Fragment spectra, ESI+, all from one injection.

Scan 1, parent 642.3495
412.289 : 100 [C19H42NO8+], 430.296 : 54 [C26H40NO4+], 448.304 : 25 [C26H42NO5+], 449.311 : 21 [C23H45O8+], 337.252 : 20 [C24H33O+], 466.317 : 16 [C26H44NO6+], 413.290 : 16, 209.132 : 10 [C16H17+], 467.344 : 10, 319.237 : 10 [C24H31+]
Assignment: C32H52NO12+; most likely C32H51NO12 as [M+H]+. No structure assigned. Confidence 0.80. RT 2.9 min.
Chance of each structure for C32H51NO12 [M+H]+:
- 0.43 CC(CCC(=O)NCC(=O)O)C1CCC2C3C(O)CC4CC(OC5OC(C(=O)O)C(O)C(O)C5O)CCC4(C)C3CC(O)C12C
- 0.08 CC(CCC(=O)NCC(=O)O)C1CCC2C3CCC4CC(OC5OC(C(=O)O)C(O)C(O)C5O)CC(O)C4(C)C3CC(O)C12C
- 0.49 none of these

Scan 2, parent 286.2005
286.200 : 100 [C15H28NO4+ (precursor)], 227.126 : 16 [C12H19O4+ (C3H9N lost)], 85.022 : 13, 228.130 : 2, 144.099 : 1, 97.096 : 1, 125.093 : 1, 86.025 : 1
Assignment: Ion formula C15H28NO4+; adduct and structure open. Class: Fatty Acyls. A better scan would help confirm this. Confidence 0.96. RT 2.9 min.

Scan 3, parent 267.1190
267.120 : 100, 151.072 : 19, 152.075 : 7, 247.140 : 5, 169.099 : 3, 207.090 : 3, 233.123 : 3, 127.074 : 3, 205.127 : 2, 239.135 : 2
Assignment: Ion formula C12H20NaO5+; adduct and structure open. Another ion of the same compound would help confirm this. RT 2.9 min.

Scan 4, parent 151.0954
151.096 : 100 [C6H15O4+ (precursor)], 136.072 : 73, 122.091 : 16, 107.080 : 13, 133.094 : 12, 123.111 : 7, 128.012 : 7, 105.029 : 7, 135.996 : 7, 121.084 : 5 [C5H13O3+ (CH2O lost)]
Assignment: Best ion formula, uncertain: C6H15O4+. A better scan would help confirm this. Confidence 0.67. RT 2.9 min.
Chance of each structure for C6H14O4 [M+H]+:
- 0.09 Triethylene glycol, OCCOCCOCCO
- 0.03 4-(hydroxymethyl)pentane-1,2,5-triol, OCC(O)CC(CO)CO
- 0.88 none of these

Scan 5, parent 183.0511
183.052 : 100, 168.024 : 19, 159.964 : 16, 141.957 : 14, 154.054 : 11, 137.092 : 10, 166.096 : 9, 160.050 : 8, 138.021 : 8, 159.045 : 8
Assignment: Likely inorganic or metal-containing ion. A better scan would help confirm this. Confidence 0.77. RT 2.9 min.

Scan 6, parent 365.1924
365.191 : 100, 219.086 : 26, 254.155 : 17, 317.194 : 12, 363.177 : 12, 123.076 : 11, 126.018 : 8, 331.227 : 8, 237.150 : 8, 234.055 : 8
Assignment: Not annotated. RT 2.9 min.

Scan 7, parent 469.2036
293.171 : 100 [C15H26NaO4+], 291.159 : 30 [C17H23O4+], 295.187 : 23, 469.207 : 20 [C21H34NaO10+ (precursor)], 294.175 : 19, 279.158 : 14, 293.135 : 14, 295.163 : 12, 165.089 : 11, 297.166 : 11
Assignment: Best ion formula, uncertain: C21H34NaO10+. A better scan would help confirm this. Confidence 0.73. RT 2.9 min.

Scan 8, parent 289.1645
253.141 : 100 [C14H21O4+ (2 H2O lost)], 235.132 : 98 [C14H19O3+ (3 H2O lost)], 229.144 : 94 [C12H21O4+ (C2H4O2 lost)], 217.119 : 48 [C14H17O2+ (H8O4 lost)], 218.123 : 43, 271.153 : 40 [C14H23O5+ (H2O lost)], 85.021 : 33, 254.141 : 32, 175.109 : 31 [C12H15O+], 189.125 : 31 [C13H17O+]
Assignment: Best ion formula, uncertain: C14H25O6+. A better scan would help confirm this. Confidence 0.73. RT 2.9 min.
Chance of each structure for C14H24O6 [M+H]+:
- 0.19 3,10-dihydroxy-4,9-dimethyldodec-6-enedioic acid, CC(CC=CCC(C)C(O)CC(=O)O)C(O)CC(=O)O
- 0.81 none of these

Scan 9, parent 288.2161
288.215 : 100 [C15H30NO4+ (precursor)], 229.142 : 27 [C12H21O4+ (C3H9N lost)], 85.021 : 11, 230.149 : 10, 235.129 : 7, 253.139 : 6, 144.098 : 4, 269.186 : 3, 213.089 : 2, 86.025 : 2
Assignment: Ion formula C15H30NO4+; adduct and structure open. A better scan would help confirm this. Confidence 0.96. RT 3.0 min.

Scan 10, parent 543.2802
331.227 : 100 [C21H31O3+], 347.220 : 75 [C21H31O4+], 365.233 : 66 [C21H33O5+], 271.206 : 46 [C19H27O+], 329.213 : 41 [C21H29O3+], 349.235 : 31 [C21H33O4+], 141.015 : 25, 348.228 : 24, 332.228 : 24, 313.215 : 23 [C21H29O2+]
Assignment: C27H43O11+; most likely C27H42O11 as [M+H]+. No structure assigned. Confidence 0.86. RT 3.0 min.
Chance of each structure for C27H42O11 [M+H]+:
- 0.15 CC12CCC(OC3OC(C(=O)O)C(O)C(O)C3O)CC1CCC1C2C(=O)CC2(C)C1CCC2(O)C(O)CO
- 0.10 Cortolone-3-glucuronide, CC12CC(OC3OC(C(=O)O)C(O)C(O)C3O)CCC1CCC1C2C(=O)CC2(C)C1CCC2(O)C(O)CO
- 0.04 CC12CCC(O)CC1CCC1C2C(O)CC2(C)C1CCC2(O)C(=O)COC1OC(C(=O)O)C(O)C(O)C1O
- 0.71 none of these

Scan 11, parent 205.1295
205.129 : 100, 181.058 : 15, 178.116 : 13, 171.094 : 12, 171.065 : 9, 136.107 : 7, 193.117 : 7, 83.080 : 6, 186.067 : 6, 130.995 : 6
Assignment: Ion formula C10H18N2NaO+; adduct and structure open. A better scan would help confirm this. RT 3.0 min.

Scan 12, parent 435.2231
223.168 : 100 [C14H23O2+], 241.178 : 27 [C14H25O3+], 205.157 : 25 [C14H21O+], 139.108 : 11, 113.091 : 10, 224.168 : 9, 259.187 : 8 [C14H27O4+], 163.146 : 7 [C12H19+], 149.092 : 5, 167.103 : 5
Assignment: C20H35O10+; most likely C20H34O10 as [M+H]+. No structure assigned. Confidence 0.82. RT 3.0 min.

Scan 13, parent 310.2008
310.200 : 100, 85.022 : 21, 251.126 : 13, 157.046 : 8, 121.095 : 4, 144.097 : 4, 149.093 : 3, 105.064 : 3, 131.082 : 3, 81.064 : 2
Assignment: Ion formula C17H28NO4+; adduct and structure open. RT 3.0 min.

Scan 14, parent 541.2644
347.221 : 100 [C21H31O4+], 365.234 : 57 [C21H33O5+], 329.210 : 50 [C21H29O3+], 348.224 : 17, 366.235 : 13, 311.201 : 12 [C21H27O2+], 330.211 : 11, 271.206 : 6 [C19H27O+], 299.200 : 5 [C20H27O2+], 141.014 : 4
Assignment: Tentatively CC12CCC(OC3OC(C(=O)O)C(O)C(O)C3O)CC1CCC1C2C(=O)CC2(C)C1CCC2(O)C(=O)CO or a related isomer (C27H40O11, [M+H]+). Confidence 0.50. RT 3.0 min.
Chance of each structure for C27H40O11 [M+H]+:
- 0.39 CC12CCC(OC3OC(C(=O)O)C(O)C(O)C3O)CC1CCC1C2C(=O)CC2(C)C1CCC2(O)C(=O)CO
- 0.25 CC12CCC(O)CC1CCC1C2C(=O)CC2(C)C1CCC2(O)C(=O)COC1OC(C(=O)O)C(O)C(O)C1O
- 0.36 none of these

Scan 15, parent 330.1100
330.110 : 100 [C16H17ClN5O+ (precursor)], 295.141 : 8, 294.134 : 2 [C16H16N5O+ (HCl lost)], 248.056 : 2 [C12H11ClN3O+ (C4H6N2 lost)], 253.108 : 2 [C14H13N4O+ (C2H4ClN lost)], 296.144 : 1, 213.086 : 1, 149.057 : 1 [C4H10ClN4+], 289.083 : 1 [C14H14ClN4O+ (C2H3N lost)], 254.113 : 1
Assignment: Best ion formula, uncertain: C16H17ClN5O+. Confidence 0.63. RT 3.1 min.

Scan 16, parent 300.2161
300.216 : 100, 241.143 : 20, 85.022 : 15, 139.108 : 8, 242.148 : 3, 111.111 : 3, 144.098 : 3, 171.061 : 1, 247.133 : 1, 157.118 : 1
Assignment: Best ion formula, uncertain: C16H30NO4+. A better scan would help confirm this. RT 3.1 min.

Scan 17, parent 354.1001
274.144 : 100 [C16H20NO3+ (SO3 lost)], 354.101 : 54 [C16H20NO6S+ (precursor)], 189.052 : 24 [C11H9O3+], 275.145 : 12, 190.055 : 8, 295.124 : 6, 85.054 : 5, 225.130 : 5, 177.085 : 5, 260.139 : 5
Assignment: C16H20NO6S+; most likely C16H19NO6S as [M+H]+. No structure assigned. A better scan would help confirm this. Confidence 0.91. RT 3.1 min.
Chance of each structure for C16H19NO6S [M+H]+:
- 0.07 O=C(C=CC=Cc1ccc(OS(=O)(=O)O)c(O)c1)N1CCCCC1 (in silico)
- 0.07 O=C(C=CC=Cc1ccc(O)c(OS(=O)(=O)O)c1)N1CCCCC1 (in silico)
- 0.86 none of these

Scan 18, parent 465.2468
447.238 : 100 [C25H35O7+ (H2O lost)], 271.204 : 51 [C19H27O+], 253.194 : 40 [C19H25+], 448.235 : 24, 465.247 : 18 [C25H37O8+ (precursor)], 289.218 : 17 [C19H29O2+], 288.159 : 15, 213.165 : 10, 289.163 : 10 [C14H25O6+], 199.132 : 9 [C11H19O3+]
Assignment: Best ion formula, uncertain: C25H37O8+. Confidence 0.84. RT 3.1 min.

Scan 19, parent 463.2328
287.198 : 100 [C19H27O2+], 463.234 : 38 [C25H35O8+ (precursor)], 269.188 : 16 [C19H25O+], 288.206 : 15, 270.192 : 11, 289.214 : 10 [C19H29O2+], 426.257 : 10, 267.193 : 9 [C16H27O3+], 251.179 : 8 [C19H23+], 229.158 : 8 [C16H21O+]
Assignment: Best ion formula, uncertain: C25H35O8+. A better scan would help confirm this. Confidence 0.81. RT 3.1 min.
Chance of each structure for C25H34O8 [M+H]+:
- 0.05 6-dehydrotestosterone 17-glucosiduronic acid, CC12CCC(=O)C=C1C=CC1C2CCC2(C)C(OC3OC(C(=O)O)C(O)C(O)C3O)CCC12
- 0.05 CC12CCC3C(CC=C4C=C(OC5OC(C(=O)O)C(O)C(O)C5O)CCC43C)C1CCC2=O
- 0.90 none of these

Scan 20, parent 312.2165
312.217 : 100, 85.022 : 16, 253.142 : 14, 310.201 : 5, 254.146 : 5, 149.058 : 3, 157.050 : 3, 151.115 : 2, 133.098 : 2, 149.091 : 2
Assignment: Best ion formula, uncertain: C17H30NO4+. A better scan would help confirm this. RT 3.2 min.

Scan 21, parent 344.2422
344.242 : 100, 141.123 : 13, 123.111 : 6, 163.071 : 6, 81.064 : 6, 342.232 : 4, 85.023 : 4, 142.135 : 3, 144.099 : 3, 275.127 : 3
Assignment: Best ion formula, uncertain: C18H34NO5+. Another ion of the same compound would help confirm this. RT 3.2 min.

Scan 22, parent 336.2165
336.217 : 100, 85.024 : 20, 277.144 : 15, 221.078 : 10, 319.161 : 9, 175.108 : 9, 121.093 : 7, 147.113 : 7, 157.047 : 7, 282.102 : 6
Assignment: Ion formula C19H30NO4+; adduct and structure open. A better scan would help confirm this. RT 3.2 min.

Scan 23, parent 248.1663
231.140 : 100 [C12H23O2S+ (NH3 lost)], 153.124 : 33, 135.113 : 13, 171.134 : 11, 232.145 : 11, 97.059 : 6, 136.115 : 3, 233.136 : 3, 81.059 : 2, 172.125 : 2
Assignment: Best ion formula, uncertain: C12H26NO2S+. Another ion of the same compound would help confirm this. Confidence 0.60. RT 3.2 min.

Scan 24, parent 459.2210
283.187 : 100 [C14H28NaO4+], 459.221 : 63 [C20H36NaO10+ (precursor)], 284.192 : 14, 281.174 : 5, 247.165 : 5 [C14H24NaO2+], 249.185 : 5 [C16H25O2+], 200.032 : 3, 249.109 : 3, 265.174 : 3, 457.205 : 3
Assignment: C20H36NaO10+; most likely C20H36O10 as [M+Na]+. No structure assigned. A better scan would help confirm this. Confidence 0.90. RT 3.3 min.

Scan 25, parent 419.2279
225.183 : 100 [C14H25O2+], 207.171 : 65, 189.161 : 33, 179.179 : 22 [C13H23+], 197.189 : 15 [C13H25O+], 345.095 : 12, 161.137 : 11, 209.118 : 10 [C12H17O3+], 109.042 : 10, 227.173 : 10
Assignment: Best ion formula, uncertain: C20H35O9+. RT 3.3 min.

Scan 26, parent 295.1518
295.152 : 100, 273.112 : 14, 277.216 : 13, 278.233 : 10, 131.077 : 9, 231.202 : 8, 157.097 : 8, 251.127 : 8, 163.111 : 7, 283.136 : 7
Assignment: Ion formula C14H24NaO5+; adduct and structure open. Another ion of the same compound would help confirm this. RT 3.3 min.

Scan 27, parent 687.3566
355.174 : 100, 356.176 : 16, 199.020 : 14 [C6H8NaO6+], 565.185 : 7, 337.105 : 4, 217.027 : 4, 354.164 : 4, 373.156 : 4, 367.179 : 4, 566.182 : 3
Assignment: Best ion formula, uncertain: C32H56NaO14+. A better scan would help confirm this. Confidence 0.84. RT 3.3 min.

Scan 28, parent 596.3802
204.085 : 100 [C8H14NO5+], 186.072 : 31, 205.087 : 17, 222.096 : 13 [C8H16NO6+], 168.062 : 12, 138.050 : 10, 357.283 : 9, 384.099 : 5, 187.082 : 5, 339.279 : 5
Assignment: Tentatively CC(=O)NC1C(OC2CCC3(C)C(C2)C(O)CC2C4CCC(C(C)CCC(=O)O)C4(C)CCC23)OC(CO)C(O)C1O or a related isomer (C32H53NO9, [M+H]+). Class: Steroids and steroid derivatives. Confidence 0.51. RT 3.3 min.
Chance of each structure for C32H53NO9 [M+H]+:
- 0.17 CC(=O)NC1C(OC2CC3C4CCC(C(C)CCC(=O)O)C4(C)CCC3C3(C)CCC(O)CC23)OC(CO)C(O)C1O
- 0.17 CC(=O)NC1C(OC2CCC3(C)C(CCC4C3CC(O)C3(C)C(C(C)CCC(=O)O)CCC43)C2)OC(CO)C(O)C1O
- 0.10 CC(=O)NC1C(OC2CCC3(C)C(C2)CC(O)C2C3CCC3(C)C(C(C)CCC(=O)O)CCC23)OC(CO)C(O)C1O
- 0.08 CC(=O)NC1C(OC2CCC3(C)C(C2)C(O)CC2C4CCC(C(C)CCC(=O)O)C4(C)CCC23)OC(CO)C(O)C1O
- 0.07 CC(=O)NC1C(OC2CC3CC(O)CCC3(C)C3CCC4(C)C(C(C)CCC(=O)O)CCC4C23)OC(CO)C(O)C1O
- 0.41 none of these

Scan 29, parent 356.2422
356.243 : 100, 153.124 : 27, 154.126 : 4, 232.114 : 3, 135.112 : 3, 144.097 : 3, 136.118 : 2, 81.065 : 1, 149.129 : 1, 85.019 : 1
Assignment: Best ion formula, uncertain: C19H34NO5+. Another ion of the same compound would help confirm this. RT 3.3 min.

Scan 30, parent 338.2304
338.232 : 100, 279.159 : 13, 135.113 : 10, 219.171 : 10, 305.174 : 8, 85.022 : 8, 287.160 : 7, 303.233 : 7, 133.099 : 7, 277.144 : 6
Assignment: Best ion formula, uncertain: C19H32NO4+. A better scan would help confirm this. RT 3.4 min.

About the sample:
Source: Homo sapiens
Acquired on: maXis
Clinical group: healthy
Material: urine
Data set: DrugMetabolism
